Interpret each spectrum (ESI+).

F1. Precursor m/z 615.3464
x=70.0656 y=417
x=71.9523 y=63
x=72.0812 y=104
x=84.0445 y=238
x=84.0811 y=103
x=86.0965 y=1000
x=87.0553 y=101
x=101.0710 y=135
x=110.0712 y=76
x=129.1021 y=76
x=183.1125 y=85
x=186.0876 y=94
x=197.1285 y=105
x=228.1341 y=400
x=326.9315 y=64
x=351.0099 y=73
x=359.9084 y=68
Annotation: Ion C26H47N8O9+, likely [M+H]+ of C26H46N8O9; structure open. This scan alone may not settle the call. Estimated probability 0.88. Retention 150 s.
Assigned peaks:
- 228.1341 C10H18N3O3+
- 197.1285 C10H17N2O2+
- 186.0876 C7H12N3O3+
- 183.1125 C9H15N2O2+
- 129.1021 C6H13N2O+
- 110.0712 C5H8N3+
- 101.0710 C4H9N2O+
- 87.0553 C3H7N2O+
- 86.0965 C5H12N+
- 84.0811 C5H10N+
- 84.0445 C4H6NO+
- 72.0812 C4H10N+
- 70.0656 C4H8N+

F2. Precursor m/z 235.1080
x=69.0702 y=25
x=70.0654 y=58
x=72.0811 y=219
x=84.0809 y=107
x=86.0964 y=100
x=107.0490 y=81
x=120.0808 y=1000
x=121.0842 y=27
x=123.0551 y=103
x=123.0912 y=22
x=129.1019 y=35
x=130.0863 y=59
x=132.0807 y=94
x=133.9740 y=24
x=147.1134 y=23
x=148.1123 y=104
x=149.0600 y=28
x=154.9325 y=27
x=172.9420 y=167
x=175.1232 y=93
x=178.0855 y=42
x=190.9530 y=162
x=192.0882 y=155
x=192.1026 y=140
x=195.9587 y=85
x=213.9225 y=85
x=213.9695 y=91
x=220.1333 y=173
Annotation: Ion C12H15N2O3+, likely [M+H]+ of C12H14N2O3; structure open. Estimated probability 0.76. Retention 36 s.
Assigned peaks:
- 192.1026 C11H14NO2+ loss of HNCO
- 178.0855 C10H12NO2+ loss of C2H3NO
- 148.1123 C10H14N+ loss of C2HNO3
- 132.0807 C9H10N+
- 130.0863 C6H12NO2+
- 123.0551 C6H7N2O+
- 120.0808 C8H10N+
- 107.0490 C7H7O+
- 84.0809 C5H10N+
- 72.0811 C4H10N+
- 70.0654 C4H8N+

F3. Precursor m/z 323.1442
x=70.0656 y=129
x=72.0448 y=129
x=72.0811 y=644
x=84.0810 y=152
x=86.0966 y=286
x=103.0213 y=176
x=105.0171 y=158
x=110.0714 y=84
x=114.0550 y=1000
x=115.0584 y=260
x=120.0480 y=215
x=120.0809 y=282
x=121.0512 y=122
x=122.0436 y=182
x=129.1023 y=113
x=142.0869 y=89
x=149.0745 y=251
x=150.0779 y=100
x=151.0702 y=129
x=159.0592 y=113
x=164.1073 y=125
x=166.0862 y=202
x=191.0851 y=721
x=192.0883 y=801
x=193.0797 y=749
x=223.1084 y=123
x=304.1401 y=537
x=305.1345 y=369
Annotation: Precursor loses H2O to 305.1345. Low-mass fragments fit 164.1073 C10H14NO+, 142.0869 C7H12NO2+, 129.1023 C6H13N2O+, 120.0809 C8H10N+, 114.0550 C5H8NO2+, 110.0714 C5H8N3+, 86.0966 C5H12N+, 84.0810 C5H10N+, 72.0811 C4H10N+, 72.0448 C3H6NO+, 70.0656 C4H8N+. Retention 146 s.

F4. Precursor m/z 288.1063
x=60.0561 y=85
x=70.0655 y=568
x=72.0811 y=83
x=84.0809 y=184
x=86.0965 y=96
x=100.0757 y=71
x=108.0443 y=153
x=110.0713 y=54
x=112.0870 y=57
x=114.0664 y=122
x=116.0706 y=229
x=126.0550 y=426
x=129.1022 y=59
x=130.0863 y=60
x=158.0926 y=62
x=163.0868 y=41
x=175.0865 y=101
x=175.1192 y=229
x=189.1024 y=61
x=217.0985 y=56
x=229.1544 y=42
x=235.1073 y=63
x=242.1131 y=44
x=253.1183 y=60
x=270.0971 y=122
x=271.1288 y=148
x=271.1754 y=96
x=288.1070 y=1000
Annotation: Ion C10H19NNaO7+, likely [M+Na]+ of C10H19NO7; structure open. Another ion of the same compound would help confirm this. Estimated probability 0.81. Retention 19 s.
Assigned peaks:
- 288.1070 C10H19NNaO7+ precursor
- 130.0863 C6H12NO2+
- 126.0550 C6H8NO2+
- 116.0706 C5H10NO2+
- 108.0443 C6H6NO+
- 100.0757 C5H10NO+
- 86.0965 C5H12N+
- 84.0809 C5H10N+
- 72.0811 C4H10N+
- 70.0655 C4H8N+

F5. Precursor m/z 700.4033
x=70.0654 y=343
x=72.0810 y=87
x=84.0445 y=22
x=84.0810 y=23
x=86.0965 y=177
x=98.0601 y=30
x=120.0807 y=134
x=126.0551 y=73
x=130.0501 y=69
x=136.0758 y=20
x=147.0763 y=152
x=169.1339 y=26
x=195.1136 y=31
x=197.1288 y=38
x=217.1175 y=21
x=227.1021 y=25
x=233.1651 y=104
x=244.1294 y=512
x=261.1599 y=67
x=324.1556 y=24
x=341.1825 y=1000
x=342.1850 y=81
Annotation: Low-mass fragments fit 147.0763 C5H11N2O3+, 130.0501 C5H8NO3+, 126.0551 C6H8NO2+, 120.0807 C8H10N+, 86.0965 C5H12N+, 72.0810 C4H10N+, 70.0654 C4H8N+. Retention 178 s.

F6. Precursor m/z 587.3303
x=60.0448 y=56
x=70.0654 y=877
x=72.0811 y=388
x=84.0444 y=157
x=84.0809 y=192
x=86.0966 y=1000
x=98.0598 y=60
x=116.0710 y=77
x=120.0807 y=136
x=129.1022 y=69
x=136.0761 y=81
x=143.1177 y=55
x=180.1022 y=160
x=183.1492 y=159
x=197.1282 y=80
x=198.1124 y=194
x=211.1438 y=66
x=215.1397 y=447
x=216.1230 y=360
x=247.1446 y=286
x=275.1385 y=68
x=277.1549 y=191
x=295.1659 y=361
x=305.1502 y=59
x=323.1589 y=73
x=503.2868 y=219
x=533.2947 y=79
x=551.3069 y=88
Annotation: Low-mass fragments fit 136.0761 C8H10NO+, 120.0807 C8H10N+, 116.0710 C5H10NO2+, 86.0966 C5H12N+, 84.0809 C5H10N+, 84.0444 C4H6NO+, 72.0811 C4H10N+, 70.0654 C4H8N+, 60.0448 C2H6NO+. Retention 165 s.

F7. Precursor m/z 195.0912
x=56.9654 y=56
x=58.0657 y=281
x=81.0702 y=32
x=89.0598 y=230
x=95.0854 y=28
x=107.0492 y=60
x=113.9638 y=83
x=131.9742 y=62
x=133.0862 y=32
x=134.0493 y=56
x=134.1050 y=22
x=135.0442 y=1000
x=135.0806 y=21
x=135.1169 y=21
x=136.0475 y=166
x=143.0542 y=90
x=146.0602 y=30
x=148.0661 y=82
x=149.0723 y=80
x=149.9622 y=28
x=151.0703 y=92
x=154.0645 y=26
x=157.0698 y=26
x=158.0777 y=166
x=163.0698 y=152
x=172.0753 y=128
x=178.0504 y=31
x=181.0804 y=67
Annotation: Low-mass fragments fit 89.0598 C4H9O2+, 58.0657 C3H8N+. Retention 141 s.

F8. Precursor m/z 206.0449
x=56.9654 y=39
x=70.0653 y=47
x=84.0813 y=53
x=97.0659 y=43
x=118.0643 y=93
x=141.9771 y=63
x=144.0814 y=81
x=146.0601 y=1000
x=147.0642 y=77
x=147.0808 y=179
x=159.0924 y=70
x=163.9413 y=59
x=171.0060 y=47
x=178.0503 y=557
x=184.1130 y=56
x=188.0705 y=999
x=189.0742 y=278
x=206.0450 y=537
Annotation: Tentatively xanthurenic acid, O=C(O)c1cc(O)c2cccc(O)c2n1 (C10H7NO4, [M+H]+). Estimated probability 0.67. Retention 65 s.
Structure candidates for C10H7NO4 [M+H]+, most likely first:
- xanthurenic acid, O=C(O)c1cc(O)c2cccc(O)c2n1, p=67%
- something else, p=33%
Assigned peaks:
- 206.0450 C10H8NO4+ precursor
- 178.0503 C9H8NO3+ loss of CO
- 118.0643 C8H8N+ loss of C2O4

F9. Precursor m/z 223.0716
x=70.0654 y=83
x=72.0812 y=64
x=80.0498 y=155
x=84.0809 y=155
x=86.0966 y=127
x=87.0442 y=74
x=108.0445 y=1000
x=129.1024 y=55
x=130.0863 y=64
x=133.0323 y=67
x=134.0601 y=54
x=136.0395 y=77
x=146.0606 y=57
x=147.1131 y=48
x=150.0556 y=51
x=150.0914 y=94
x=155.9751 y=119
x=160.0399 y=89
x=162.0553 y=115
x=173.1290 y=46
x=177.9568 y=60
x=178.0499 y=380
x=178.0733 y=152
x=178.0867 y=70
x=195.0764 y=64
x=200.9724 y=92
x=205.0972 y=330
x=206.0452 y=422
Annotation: Ion formula C10H11N2O4+; adduct and structure open. This scan alone may not settle the call. Estimated probability 0.93. Retention 26 s.
Assigned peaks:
- 206.0452 C10H8NO4+ loss of NH3
- 195.0764 C9H11N2O3+ loss of CO
- 178.0733 C9H10N2O2+•
- 178.0499 C9H8NO3+ loss of CH3NO
- 162.0553 C9H8NO2+ loss of CH3NO2
- 160.0399 C9H6NO2+ loss of CH5NO2
- 150.0556 C8H8NO2+ loss of C2H3NO2
- 146.0606 C9H8NO+ loss of CH3NO3
- 136.0395 C7H6NO2+ loss of C3H5NO2
- 134.0601 C8H8NO+ loss of C2H3NO3
- 108.0445 C6H6NO+
- 87.0442 C4H7O2+
- 80.0498 C5H6N+
- 70.0654 C4H8N+

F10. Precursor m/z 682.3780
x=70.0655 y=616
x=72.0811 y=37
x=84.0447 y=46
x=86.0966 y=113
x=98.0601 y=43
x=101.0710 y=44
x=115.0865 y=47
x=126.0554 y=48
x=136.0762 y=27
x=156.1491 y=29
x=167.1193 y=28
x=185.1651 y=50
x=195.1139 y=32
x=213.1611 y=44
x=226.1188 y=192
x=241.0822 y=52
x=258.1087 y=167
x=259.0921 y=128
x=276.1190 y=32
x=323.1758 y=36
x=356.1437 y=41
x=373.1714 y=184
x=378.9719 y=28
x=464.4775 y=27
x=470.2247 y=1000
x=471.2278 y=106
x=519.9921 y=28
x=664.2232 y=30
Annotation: Low-mass fragments fit 86.0966 C5H12N+, 70.0655 C4H8N+. Retention 136 s.

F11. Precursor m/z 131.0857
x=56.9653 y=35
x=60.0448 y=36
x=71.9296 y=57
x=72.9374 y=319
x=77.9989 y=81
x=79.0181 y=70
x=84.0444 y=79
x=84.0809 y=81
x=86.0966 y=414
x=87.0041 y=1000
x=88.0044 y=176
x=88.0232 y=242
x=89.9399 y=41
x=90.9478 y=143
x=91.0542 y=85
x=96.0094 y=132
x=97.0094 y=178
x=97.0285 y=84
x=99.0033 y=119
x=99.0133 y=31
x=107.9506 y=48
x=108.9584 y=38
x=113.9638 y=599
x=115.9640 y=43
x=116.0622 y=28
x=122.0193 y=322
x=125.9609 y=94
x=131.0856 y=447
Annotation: Low-mass fragments fit 91.0542 C7H7+. Retention 149 s.

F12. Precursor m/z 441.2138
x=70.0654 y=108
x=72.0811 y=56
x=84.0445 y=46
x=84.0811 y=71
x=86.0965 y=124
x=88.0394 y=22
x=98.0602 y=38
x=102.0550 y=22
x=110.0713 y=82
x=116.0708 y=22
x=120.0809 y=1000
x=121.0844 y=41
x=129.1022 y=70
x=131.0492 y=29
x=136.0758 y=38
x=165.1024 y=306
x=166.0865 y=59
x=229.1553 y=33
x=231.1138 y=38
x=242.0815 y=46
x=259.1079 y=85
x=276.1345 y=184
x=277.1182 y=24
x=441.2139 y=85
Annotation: [M+H]+ of C23H28N4O5; probably Phe-Gln-Phe, NC(=O)CCC(NC(=O)C(N)Cc1ccccc1)C(=O)NC(Cc1ccccc1)C(=O)O or a near isomer. Likely class: Polypeptides. Estimated probability 0.74. Retention 187 s.
Structure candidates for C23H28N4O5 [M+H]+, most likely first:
- Phe-Gln-Phe, NC(=O)CCC(NC(=O)C(N)Cc1ccccc1)C(=O)NC(Cc1ccccc1)C(=O)O, p=74%
- something else, p=26%
Assigned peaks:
- 441.2139 C23H29N4O5+ precursor
- 276.1345 C14H18N3O3+
- 259.1079 C14H15N2O3+
- 242.0815 C14H12NO3+
- 166.0865 C9H12NO2+
- 165.1024 C9H13N2O+
- 129.1022 C6H13N2O+
- 120.0809 C8H10N+
- 110.0713 C5H8N3+
- 86.0965 C5H12N+
- 84.0811 C5H10N+
- 84.0445 C4H6NO+
- 72.0811 C4H10N+
- 70.0654 C4H8N+

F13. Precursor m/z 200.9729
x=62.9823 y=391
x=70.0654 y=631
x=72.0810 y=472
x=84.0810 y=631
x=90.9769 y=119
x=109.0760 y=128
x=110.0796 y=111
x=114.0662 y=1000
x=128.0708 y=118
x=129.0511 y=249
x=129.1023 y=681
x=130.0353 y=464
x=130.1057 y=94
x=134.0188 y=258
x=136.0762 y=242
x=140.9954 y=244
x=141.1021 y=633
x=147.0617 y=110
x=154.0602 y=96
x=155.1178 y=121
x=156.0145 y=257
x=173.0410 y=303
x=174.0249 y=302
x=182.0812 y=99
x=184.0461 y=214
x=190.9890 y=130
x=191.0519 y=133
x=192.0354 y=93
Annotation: Unassigned. Retention 14 s.

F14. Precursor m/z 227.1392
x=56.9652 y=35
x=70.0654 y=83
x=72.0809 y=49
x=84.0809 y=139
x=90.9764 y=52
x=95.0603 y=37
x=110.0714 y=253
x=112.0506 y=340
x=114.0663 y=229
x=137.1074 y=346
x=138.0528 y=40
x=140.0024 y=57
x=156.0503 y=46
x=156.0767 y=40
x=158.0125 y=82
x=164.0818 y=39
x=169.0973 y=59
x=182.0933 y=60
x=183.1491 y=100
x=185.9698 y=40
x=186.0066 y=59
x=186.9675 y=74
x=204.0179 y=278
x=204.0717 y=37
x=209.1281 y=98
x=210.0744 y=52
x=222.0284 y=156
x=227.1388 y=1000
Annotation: Ion formula C11H19N2O3+; adduct and structure open. This scan alone may not settle the call. Retention 18 s.

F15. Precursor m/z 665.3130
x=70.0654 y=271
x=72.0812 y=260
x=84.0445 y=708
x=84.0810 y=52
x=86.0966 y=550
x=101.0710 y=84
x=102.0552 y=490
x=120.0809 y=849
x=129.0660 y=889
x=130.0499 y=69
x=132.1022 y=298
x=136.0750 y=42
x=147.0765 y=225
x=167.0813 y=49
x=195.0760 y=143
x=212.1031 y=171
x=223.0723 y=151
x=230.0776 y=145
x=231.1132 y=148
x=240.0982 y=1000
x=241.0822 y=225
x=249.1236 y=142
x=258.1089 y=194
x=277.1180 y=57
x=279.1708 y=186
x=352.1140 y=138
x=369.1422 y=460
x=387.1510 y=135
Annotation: Ion formula probably C30H45N6O11+. Estimated probability 0.59. Retention 179 s.
Assigned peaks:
- 387.1510 C15H23N4O8+
- 279.1708 C15H23N2O3+
- 277.1180 C14H17N2O4+
- 258.1089 C10H16N3O5+
- 249.1236 C13H17N2O3+
- 241.0822 C10H13N2O5+
- 240.0982 C10H14N3O4+
- 231.1132 C13H15N2O2+
- 230.0776 C8H12N3O5+
- 212.1031 C9H14N3O3+
- 195.0760 C9H11N2O3+
- 167.0813 C8H11N2O2+
- 147.0765 C5H11N2O3+
- 136.0750 C8H10NO+
- 132.1022 C6H14NO2+
- 130.0499 C5H8NO3+
- 129.0660 C5H9N2O2+
- 120.0809 C8H10N+
- 102.0552 C4H8NO2+
- 101.0710 C4H9N2O+
- 86.0966 C5H12N+
- 84.0810 C5H10N+
- 84.0445 C4H6NO+
- 72.0812 C4H10N+
- 70.0654 C4H8N+
